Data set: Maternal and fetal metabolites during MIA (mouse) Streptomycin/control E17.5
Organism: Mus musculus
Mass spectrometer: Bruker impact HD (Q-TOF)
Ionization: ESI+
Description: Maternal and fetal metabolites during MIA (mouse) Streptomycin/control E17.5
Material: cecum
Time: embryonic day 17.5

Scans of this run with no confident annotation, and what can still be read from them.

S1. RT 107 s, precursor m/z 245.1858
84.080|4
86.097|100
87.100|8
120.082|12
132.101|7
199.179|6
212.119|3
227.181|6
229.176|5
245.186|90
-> C12H25N2O3+; most likely C12H24N2O3 as [M+H]+. No structure assigned. Likely class: Carboxylic acids and derivatives. This scan alone may not settle the call.
Peak formulas, by exact mass: 86.097: C5H12N+; 120.082: C8H10N+; 132.101: C6H14NO2+; 245.186: C12H25N2O3+ (precursor)
Structure candidates for C12H24N2O3 [M+H]+, most likely first: Leucylleucine, CC(C)CC(N)C(=O)NC(CC(C)C)C(=O)O, p=9%; H-Leu-Ile-OH, CCC(C)C(NC(=O)C(N)CC(C)C)C(=O)O, p=6%; H-Ile-Leu-OH, CCC(C)C(N)C(=O)NC(CC(C)C)C(=O)O, p=4%; Isoleucylisoleucine, CCC(C)C(N)C(=O)NC(C(=O)O)C(C)CC, p=3%; not listed, p=78%

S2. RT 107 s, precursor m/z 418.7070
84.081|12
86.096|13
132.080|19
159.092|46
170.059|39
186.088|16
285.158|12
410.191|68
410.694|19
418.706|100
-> Small ions: 159.092 C10H11N2+, 86.096 C5H12N+, 84.081 C5H10N+.

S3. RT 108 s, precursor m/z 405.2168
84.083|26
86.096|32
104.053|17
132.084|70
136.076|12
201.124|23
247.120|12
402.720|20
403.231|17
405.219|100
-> Small ions: 86.096 C5H12N+.

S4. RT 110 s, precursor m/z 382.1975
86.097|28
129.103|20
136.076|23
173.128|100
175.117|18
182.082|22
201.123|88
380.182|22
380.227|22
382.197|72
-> C18H28N3O6+; most likely C18H27N3O6 as [M+H]+. No structure assigned.
Peak formulas, by exact mass: 86.097: C5H12N+; 129.103: C6H13N2O+; 136.076: C8H10NO+; 173.128: C8H17N2O2+; 182.082: C9H12NO3+; 201.123: C9H17N2O3+; 382.197: C18H28N3O6+ (precursor)
Structure candidates for C18H27N3O6 [M+H]+, most likely first: Ser-Ile-Tyr, CCC(C)C(NC(=O)C(N)CO)C(=O)NC(Cc1ccc(O)cc1)C(=O)O, p=12%; Ser-Leu-Tyr, CC(C)CC(NC(=O)C(N)CO)C(=O)NC(Cc1ccc(O)cc1)C(=O)O, p=11%; Thr-Val-Tyr, CC(C)C(NC(=O)C(N)C(C)O)C(=O)NC(Cc1ccc(O)cc1)C(=O)O, p=8%; CC(C)CC(NC(=O)C(O)CN)C(=O)NC(Cc1ccc(O)cc1)C(=O)O, p=7%; Leu-Ser-Tyr, CC(C)CC(N)C(=O)NC(CO)C(=O)NC(Cc1ccc(O)cc1)C(=O)O, p=5%; not listed, p=57%

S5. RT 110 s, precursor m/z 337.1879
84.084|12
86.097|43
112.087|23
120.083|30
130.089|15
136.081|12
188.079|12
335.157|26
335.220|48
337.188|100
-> Small ions: 86.097 C5H12N+.

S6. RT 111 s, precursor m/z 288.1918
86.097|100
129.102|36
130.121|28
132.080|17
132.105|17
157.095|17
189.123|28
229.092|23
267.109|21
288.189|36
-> C13H26N3O4+; most likely C13H25N3O4 as [M+H]+. No structure assigned.
Peak formulas, by exact mass: 86.097: C5H12N+; 129.102: C6H13N2O+; 132.080: C9H10N+; 189.123: C8H17N2O3+; 288.189: C13H26N3O4+ (precursor)
Structure candidates for C13H25N3O4 [M+H]+, most likely first: Val-Gly-Leu, CC(C)CC(NC(=O)CNC(=O)C(N)C(C)C)C(=O)O, p=5%; Val-Gly-Ile, CCC(C)C(NC(=O)CNC(=O)C(N)C(C)C)C(=O)O, p=5%; Gly-Val-Ile, CCC(C)C(NC(=O)C(NC(=O)CN)C(C)C)C(=O)O, p=4%; not listed, p=86%

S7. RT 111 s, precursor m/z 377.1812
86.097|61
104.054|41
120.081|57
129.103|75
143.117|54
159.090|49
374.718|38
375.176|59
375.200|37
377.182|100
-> Small ions: 120.081 C8H10N+, 86.097 C5H12N+.

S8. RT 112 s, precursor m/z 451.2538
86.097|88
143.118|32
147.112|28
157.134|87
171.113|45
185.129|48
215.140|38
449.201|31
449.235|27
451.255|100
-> Small ions: 157.134 C8H17N2O+, 86.097 C5H12N+.
